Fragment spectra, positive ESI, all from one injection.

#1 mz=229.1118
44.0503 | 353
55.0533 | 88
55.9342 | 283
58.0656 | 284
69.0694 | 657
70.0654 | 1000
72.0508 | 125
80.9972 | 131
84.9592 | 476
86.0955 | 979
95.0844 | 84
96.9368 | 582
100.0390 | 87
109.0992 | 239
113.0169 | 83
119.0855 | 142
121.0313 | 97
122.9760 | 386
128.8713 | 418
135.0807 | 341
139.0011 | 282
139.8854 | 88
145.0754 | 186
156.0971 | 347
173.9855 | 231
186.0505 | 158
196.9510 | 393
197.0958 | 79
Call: Low-mass fragments fit 135.0807 C9H11O+, 119.0855 C9H11+, 86.0955 C5H12N+, 70.0654 C4H8N+, 58.0656 C3H8N+.

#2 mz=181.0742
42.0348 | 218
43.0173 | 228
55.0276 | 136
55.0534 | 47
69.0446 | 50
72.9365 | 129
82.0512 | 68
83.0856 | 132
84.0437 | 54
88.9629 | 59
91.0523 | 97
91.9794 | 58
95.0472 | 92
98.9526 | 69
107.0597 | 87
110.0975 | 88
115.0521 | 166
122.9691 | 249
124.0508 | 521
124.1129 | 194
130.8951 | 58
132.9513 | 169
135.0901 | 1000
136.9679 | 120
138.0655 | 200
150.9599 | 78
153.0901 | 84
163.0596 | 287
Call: Low-mass fragments fit 107.0597 C6H7N2+, 43.0173 C2H3O+.

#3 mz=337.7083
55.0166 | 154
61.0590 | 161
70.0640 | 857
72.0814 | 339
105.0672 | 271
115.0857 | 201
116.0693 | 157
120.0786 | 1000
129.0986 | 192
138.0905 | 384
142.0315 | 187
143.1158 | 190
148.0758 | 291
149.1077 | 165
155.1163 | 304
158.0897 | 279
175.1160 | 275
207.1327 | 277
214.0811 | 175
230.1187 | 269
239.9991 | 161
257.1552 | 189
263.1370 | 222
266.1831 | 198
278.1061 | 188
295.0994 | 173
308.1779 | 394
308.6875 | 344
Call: Low-mass fragments fit 115.0857 C5H11N2O+, 72.0814 C4H10N+.

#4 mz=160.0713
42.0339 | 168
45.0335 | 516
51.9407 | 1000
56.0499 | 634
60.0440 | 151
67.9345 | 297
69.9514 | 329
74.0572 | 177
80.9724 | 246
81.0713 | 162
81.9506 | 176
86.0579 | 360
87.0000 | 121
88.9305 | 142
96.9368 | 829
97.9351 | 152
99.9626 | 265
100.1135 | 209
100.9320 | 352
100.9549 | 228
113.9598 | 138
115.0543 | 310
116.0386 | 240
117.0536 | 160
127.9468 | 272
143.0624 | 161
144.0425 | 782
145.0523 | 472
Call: Low-mass fragments fit 60.0440 C2H6NO+, 56.0499 C3H6N+, 45.0335 C2H5O+, 42.0339 C2H4N+.

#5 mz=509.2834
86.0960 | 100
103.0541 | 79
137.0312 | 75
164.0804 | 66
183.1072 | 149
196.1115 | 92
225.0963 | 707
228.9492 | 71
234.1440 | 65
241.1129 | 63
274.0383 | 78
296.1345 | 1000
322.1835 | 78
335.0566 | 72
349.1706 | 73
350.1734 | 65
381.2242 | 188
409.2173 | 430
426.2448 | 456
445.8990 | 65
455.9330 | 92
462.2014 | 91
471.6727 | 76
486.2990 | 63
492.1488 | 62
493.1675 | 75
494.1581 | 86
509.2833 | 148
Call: Low-mass fragments fit 103.0541 C8H7+, 86.0960 C5H12N+.

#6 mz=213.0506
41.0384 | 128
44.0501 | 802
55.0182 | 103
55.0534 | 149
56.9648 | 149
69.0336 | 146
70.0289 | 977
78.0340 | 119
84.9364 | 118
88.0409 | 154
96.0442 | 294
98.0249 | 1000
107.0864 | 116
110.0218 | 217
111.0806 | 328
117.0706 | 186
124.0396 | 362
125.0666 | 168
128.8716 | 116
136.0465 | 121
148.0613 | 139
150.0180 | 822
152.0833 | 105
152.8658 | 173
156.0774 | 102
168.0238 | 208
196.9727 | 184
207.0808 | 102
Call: Low-mass fragments fit 124.0396 C6H6NO2+, 78.0340 C5H4N+, 70.0289 C3H4NO+, 69.0336 C4H5O+, 55.0534 C4H7+, 55.0182 C3H3O+, 44.0501 C2H6N+, 41.0384 C3H5+.

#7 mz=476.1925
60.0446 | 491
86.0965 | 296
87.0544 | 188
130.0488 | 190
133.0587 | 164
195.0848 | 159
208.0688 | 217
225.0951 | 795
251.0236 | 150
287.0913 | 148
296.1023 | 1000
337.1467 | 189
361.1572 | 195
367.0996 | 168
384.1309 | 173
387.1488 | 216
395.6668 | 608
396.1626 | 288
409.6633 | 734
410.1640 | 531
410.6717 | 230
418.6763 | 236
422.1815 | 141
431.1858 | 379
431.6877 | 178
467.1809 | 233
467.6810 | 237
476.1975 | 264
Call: Low-mass fragments fit 87.0544 C3H7N2O+, 86.0965 C5H12N+, 60.0446 C2H6NO+.

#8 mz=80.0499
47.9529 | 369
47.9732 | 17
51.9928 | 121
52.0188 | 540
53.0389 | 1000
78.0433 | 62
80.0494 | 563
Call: Neutral losses: HCN to 53.0389, C2H4 to 52.0188. Low-mass fragments fit 53.0389 C4H5+, 52.0188 C3H2N+.

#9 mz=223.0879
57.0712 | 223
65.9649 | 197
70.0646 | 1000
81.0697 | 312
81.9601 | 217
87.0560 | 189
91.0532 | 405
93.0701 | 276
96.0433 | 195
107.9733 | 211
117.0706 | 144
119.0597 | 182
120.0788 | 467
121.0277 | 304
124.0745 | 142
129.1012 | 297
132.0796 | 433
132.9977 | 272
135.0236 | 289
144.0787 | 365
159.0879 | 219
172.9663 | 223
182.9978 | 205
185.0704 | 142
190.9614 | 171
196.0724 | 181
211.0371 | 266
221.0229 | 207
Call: Low-mass fragments fit 119.0597 C7H7N2+, 117.0706 C9H9+, 93.0701 C7H9+, 81.0697 C6H9+, 70.0646 C4H8N+.

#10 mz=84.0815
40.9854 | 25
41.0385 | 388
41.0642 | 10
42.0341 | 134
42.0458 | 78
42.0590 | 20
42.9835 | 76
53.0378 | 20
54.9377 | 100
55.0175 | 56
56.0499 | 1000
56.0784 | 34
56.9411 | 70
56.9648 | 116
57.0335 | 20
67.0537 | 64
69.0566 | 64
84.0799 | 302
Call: Neutral losses: C2H4 to 56.0499, C3H6 to 42.0341. Low-mass fragments fit 67.0537 C5H7+, 56.0499 C3H6N+, 42.0341 C2H4N+, 41.0385 C3H5+.

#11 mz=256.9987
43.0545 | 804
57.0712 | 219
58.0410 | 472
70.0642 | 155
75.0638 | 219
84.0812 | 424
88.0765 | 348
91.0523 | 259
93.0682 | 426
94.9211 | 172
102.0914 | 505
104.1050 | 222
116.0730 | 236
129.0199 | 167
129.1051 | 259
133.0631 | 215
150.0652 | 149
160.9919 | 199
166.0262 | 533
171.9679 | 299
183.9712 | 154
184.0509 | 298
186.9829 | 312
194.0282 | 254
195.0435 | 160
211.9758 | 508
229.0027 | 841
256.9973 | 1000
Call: C9H7Cl2N4O+; most likely C9H6Cl2N4O as [M+H]+. No structure assigned. Much of the strong signal is not assigned to this ion.

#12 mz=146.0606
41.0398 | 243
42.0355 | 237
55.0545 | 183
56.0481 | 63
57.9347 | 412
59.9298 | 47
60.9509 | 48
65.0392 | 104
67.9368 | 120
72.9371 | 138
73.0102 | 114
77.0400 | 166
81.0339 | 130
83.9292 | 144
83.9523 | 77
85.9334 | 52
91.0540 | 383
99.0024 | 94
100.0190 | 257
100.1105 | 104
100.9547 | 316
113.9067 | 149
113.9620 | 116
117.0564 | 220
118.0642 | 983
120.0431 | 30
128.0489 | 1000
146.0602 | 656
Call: Neutral losses: C2H6O to 100.0190. Low-mass fragments fit 128.0489 C9H6N+, 118.0642 C8H8N+, 91.0540 C7H7+, 65.0392 C5H5+.

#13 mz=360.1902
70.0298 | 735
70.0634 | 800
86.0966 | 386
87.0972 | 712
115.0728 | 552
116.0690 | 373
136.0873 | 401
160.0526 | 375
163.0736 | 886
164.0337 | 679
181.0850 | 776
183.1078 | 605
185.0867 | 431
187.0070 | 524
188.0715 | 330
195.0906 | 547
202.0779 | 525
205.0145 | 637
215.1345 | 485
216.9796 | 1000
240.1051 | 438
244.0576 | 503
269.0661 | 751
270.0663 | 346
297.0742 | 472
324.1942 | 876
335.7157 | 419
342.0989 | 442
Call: Low-mass fragments fit 86.0966 C5H12N+.

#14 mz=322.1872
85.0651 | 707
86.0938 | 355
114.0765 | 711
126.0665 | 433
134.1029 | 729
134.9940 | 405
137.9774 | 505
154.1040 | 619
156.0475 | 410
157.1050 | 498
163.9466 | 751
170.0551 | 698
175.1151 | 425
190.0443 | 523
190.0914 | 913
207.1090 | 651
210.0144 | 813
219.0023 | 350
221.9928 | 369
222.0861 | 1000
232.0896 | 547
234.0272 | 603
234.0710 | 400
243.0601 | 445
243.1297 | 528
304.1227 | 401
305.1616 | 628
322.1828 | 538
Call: Neutral losses: NH3 to 305.1616. Low-mass fragments fit 170.0551 C6H8N3O3+, 85.0651 C5H9O+.

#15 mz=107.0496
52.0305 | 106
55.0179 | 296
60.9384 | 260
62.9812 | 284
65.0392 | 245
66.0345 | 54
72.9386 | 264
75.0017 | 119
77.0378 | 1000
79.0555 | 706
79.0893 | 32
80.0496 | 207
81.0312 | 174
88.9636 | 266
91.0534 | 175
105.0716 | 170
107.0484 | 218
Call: Neutral losses: CO to 79.0555, C2H2O to 65.0392. Low-mass fragments fit 91.0534 C7H7+, 77.0378 C6H5+, 66.0345 C4H4N+, 65.0392 C5H5+, 55.0179 C3H3O+.

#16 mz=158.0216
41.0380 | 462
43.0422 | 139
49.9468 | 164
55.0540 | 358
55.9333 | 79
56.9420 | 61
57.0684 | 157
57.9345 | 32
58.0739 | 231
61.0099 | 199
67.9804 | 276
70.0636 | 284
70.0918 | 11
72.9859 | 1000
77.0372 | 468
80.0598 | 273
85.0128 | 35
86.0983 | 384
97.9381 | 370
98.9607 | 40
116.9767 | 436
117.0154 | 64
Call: Not annotated.

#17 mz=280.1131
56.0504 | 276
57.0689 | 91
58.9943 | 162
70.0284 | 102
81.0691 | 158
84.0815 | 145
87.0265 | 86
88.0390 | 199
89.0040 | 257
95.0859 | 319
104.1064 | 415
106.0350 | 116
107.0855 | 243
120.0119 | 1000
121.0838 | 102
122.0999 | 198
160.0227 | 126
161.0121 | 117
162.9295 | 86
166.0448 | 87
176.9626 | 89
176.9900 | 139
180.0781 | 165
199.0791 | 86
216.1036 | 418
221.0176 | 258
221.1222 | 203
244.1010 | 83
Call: Low-mass fragments fit 107.0855 C8H11+, 104.1064 C5H14NO+, 95.0859 C7H11+, 88.0390 C3H6NO2+, 81.0691 C6H9+, 70.0284 C3H4NO+.

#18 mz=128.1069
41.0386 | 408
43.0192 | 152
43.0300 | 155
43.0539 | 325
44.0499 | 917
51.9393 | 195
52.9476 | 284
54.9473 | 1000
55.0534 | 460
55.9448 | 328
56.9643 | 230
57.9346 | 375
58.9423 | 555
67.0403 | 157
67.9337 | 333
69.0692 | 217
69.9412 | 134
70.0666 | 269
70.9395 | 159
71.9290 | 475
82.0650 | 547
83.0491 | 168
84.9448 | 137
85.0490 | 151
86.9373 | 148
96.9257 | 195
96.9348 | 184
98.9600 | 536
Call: Tentative composition C7H14NO+. Much of the strong signal is not assigned to this ion.

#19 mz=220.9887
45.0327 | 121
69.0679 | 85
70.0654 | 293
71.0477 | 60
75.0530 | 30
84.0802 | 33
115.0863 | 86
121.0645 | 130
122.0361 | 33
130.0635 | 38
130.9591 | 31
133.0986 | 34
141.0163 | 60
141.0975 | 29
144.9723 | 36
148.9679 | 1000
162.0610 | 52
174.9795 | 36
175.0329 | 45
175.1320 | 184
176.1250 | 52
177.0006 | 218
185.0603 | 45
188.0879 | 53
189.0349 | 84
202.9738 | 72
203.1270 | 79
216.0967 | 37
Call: Unassigned.

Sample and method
Species: Homo sapiens
Instrument: 6545 Q-TOF LC/MS
Study: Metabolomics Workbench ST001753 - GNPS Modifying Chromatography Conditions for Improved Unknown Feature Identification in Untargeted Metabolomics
Keywords: GNPS
Repository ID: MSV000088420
